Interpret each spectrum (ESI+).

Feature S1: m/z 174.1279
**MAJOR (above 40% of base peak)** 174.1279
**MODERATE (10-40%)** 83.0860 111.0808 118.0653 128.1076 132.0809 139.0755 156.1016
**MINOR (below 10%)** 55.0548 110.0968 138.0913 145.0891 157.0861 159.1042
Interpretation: Fragments: 132.0809 C9H10N+, 118.0653 C8H8N+, 110.0968 C7H12N+, 83.0860 C6H11+, 55.0548 C4H7+. Tentative composition C12H16N+. Retention 144 s.

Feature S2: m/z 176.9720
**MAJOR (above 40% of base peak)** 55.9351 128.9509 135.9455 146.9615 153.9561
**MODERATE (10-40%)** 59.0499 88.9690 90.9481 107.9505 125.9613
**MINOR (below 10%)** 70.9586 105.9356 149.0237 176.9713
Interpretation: Reads as inorganic or metal-containing ion. (p = 0.80). Retention 133 s.

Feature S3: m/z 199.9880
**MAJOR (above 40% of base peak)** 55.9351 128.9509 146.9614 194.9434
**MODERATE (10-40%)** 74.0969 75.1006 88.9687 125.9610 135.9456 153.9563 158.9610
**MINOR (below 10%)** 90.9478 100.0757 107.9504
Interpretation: Reads as inorganic or metal-containing ion. (p = 0.80). Retention 146 s.

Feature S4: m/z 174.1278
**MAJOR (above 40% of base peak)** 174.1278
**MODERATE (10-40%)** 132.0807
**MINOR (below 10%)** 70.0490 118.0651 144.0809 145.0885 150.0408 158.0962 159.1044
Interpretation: Assigned ions: 158.0962 C11H12N+, 144.0809 C10H10N+, 132.0807 C9H10N+, 118.0651 C8H8N+. Tentatively 2,2,4-Trimethyl-1,2-dihydroquinoline, CC1=CC(C)(C)Nc2ccccc21 (C12H15N, [M+H]+). (p = 0.58). Retention 167 s.
Candidates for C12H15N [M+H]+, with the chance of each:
2,2,4-Trimethyl-1,2-dihydroquinoline, CC1=CC(C)(C)Nc2ccccc21, p=0.58
not listed, p=0.42

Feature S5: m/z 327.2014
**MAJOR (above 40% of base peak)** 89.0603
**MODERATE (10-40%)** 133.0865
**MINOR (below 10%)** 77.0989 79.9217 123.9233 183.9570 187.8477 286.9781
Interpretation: Peaks explained: 133.0865 C6H13O3+, 89.0603 C4H9O2+. Tentatively heptaethylene glycol, OCCOCCOCCOCCOCCOCCOCCO (C14H30O8, [M+H]+). Class: Organooxygen compounds. (p = 0.66). Retention 157 s.
Candidates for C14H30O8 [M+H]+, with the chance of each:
heptaethylene glycol, OCCOCCOCCOCCOCCOCCOCCO, p=0.66
not listed, p=0.34

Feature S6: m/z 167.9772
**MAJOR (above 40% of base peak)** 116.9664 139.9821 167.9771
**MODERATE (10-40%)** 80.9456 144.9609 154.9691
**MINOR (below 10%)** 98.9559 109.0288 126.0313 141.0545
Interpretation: Reads as inorganic or metal-containing ion. (p = 0.80). Retention 147 s.

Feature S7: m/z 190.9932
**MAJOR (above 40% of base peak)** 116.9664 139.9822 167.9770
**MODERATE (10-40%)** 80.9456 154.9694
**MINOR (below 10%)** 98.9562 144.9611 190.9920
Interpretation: Reads as inorganic or metal-containing ion. (p = 0.80). Retention 179 s.

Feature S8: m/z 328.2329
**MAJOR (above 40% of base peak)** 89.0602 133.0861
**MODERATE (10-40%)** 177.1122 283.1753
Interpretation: Fragments: 283.1753 C12H27O7+, 177.1122 C8H17O4+, 133.0861 C6H13O3+, 89.0602 C4H9O2+. Tentatively CCOCCOCCOCCOCCOCCOCCO (C14H30O7, [M+NH4]+). (p = 0.62). Retention 129 s.
Candidates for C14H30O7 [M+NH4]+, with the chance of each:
CCOCCOCCOCCOCCOCCOCCO, p=0.62
not listed, p=0.38

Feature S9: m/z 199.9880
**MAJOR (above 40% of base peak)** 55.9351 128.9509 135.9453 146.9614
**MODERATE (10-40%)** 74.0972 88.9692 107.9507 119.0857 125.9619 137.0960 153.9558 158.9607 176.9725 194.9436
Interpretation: Reads as inorganic or metal-containing ion. (p = 0.80). Retention 172 s.

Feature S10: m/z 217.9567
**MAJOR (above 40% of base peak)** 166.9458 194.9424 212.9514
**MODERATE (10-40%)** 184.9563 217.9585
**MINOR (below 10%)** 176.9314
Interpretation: Reads as inorganic or metal-containing ion. (p = 0.80). Retention 132 s.

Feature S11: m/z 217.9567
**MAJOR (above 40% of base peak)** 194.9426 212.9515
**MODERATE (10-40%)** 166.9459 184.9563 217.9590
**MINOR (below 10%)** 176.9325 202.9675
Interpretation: Reads as inorganic or metal-containing ion. (p = 0.80). Retention 154 s.

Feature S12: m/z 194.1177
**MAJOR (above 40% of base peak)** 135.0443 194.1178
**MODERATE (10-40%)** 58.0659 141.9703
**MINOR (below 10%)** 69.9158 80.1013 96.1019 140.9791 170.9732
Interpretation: Likely formula C11H15NO2 ([M+H]+, ion C11H16NO2+). This scan alone may not settle the call. (p = 0.83). Retention 172 s.
Candidates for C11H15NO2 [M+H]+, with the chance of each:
pentyl pyridine-4-carboxylate, CCCCCOC(=O)c1ccncc1, p=0.10
not listed, p=0.90

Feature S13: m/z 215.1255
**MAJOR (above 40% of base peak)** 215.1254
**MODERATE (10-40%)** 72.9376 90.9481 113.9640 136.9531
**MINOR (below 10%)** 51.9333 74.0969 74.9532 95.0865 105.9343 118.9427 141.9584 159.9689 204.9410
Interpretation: Ion formula C9H20NaO4+; adduct and structure open. Another ion of the same compound would help confirm this. Retention 163 s.

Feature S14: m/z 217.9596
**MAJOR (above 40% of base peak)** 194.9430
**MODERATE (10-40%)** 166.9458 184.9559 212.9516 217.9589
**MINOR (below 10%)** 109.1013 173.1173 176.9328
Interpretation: Reads as inorganic or metal-containing ion. (p = 0.80). Retention 172 s.

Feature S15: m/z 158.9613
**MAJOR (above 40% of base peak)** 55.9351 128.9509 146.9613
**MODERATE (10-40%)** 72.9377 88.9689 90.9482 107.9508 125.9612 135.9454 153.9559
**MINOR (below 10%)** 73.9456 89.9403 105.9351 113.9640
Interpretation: Reads as inorganic or metal-containing ion. (p = 0.80). Retention 171 s.

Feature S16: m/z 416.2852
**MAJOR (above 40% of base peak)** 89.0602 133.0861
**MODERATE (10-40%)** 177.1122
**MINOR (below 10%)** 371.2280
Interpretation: Assigned ions: 133.0861 C6H13O3+, 89.0602 C4H9O2+. Likely formula C18H38O9 ([M+NH4]+, ion C18H42NO9+). (p = 0.83). Retention 170 s.
Candidates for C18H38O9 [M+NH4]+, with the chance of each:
3,6,9,12,15,18,21,24-octaoxahexacosan-1-ol, CCOCCOCCOCCOCCOCCOCCOCCOCCO, p=0.41
not listed, p=0.59

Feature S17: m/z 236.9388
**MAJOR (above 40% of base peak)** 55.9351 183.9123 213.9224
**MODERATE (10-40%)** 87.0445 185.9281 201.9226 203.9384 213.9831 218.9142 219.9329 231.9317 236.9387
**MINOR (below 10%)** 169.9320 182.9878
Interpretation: Reads as inorganic or metal-containing ion. (p = 0.80). Retention 144 s.

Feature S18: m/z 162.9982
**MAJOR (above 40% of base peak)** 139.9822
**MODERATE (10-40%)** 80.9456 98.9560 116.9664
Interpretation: Reads as inorganic or metal-containing ion. (p = 0.80). Retention 175 s.

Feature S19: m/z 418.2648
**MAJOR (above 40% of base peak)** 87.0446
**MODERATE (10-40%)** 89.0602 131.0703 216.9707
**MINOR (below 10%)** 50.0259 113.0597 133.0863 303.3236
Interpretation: Assigned ions: 89.0602 C4H9O2+, 87.0446 C4H7O2+. Tentative composition C17H40NO10+. (p = 0.67). Retention 180 s.

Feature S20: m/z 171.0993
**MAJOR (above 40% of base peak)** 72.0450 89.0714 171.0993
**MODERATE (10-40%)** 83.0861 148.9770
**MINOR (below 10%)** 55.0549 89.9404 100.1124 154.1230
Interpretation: No annotation. Retention 140 s.

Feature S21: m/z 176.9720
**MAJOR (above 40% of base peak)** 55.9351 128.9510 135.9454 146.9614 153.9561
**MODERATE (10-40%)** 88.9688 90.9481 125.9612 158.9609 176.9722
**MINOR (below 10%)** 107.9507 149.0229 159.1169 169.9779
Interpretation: Reads as inorganic or metal-containing ion. (p = 0.80). Retention 173 s.

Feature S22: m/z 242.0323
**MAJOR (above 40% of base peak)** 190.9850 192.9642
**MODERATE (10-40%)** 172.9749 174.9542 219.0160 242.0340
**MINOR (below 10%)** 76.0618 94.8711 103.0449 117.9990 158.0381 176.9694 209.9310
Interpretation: Reads as inorganic or metal-containing ion. (p = 0.80). Retention 133 s.

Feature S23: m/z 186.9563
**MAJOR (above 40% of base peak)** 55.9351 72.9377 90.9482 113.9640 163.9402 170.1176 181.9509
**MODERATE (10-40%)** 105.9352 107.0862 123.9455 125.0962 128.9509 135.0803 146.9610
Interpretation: Reads as inorganic or metal-containing ion. (p = 0.80). Retention 128 s.

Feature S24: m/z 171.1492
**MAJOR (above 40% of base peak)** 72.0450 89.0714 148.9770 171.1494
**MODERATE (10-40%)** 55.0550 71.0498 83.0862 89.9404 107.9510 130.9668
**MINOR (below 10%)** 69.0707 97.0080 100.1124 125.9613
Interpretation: Likely formula C9H18N2O ([M+H]+, ion C9H19N2O+). (p = 0.87). Retention 171 s.
Candidates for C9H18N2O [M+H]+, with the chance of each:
3-Cyclohexyl-1,1-dimethylurea, CN(C)C(=O)NC1CCCCC1, p=0.38
not listed, p=0.62

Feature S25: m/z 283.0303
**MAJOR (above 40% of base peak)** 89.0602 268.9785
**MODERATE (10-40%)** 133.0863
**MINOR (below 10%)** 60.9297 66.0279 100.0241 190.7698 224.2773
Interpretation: No annotation. Retention 151 s.

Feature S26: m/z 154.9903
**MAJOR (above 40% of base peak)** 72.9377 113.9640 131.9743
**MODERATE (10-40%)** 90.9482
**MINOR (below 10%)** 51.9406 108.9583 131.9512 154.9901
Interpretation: Reads as inorganic or metal-containing ion. (p = 0.80). Retention 164 s.

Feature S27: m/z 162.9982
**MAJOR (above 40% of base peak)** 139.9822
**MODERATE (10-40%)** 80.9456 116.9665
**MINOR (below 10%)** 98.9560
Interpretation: Reads as inorganic or metal-containing ion. (p = 0.80). Retention 143 s.

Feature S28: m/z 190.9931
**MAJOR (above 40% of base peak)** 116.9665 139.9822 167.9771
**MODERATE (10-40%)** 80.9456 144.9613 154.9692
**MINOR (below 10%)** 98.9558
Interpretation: Reads as inorganic or metal-containing ion. (p = 0.80). Retention 141 s.

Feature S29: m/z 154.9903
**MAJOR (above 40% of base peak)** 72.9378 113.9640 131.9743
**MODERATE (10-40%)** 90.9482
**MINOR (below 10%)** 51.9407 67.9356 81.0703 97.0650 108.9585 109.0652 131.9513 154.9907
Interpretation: Reads as inorganic or metal-containing ion. (p = 0.80). Retention 141 s.

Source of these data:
Acquired on: Q Exactive HF
Sample: run type: blank
Project: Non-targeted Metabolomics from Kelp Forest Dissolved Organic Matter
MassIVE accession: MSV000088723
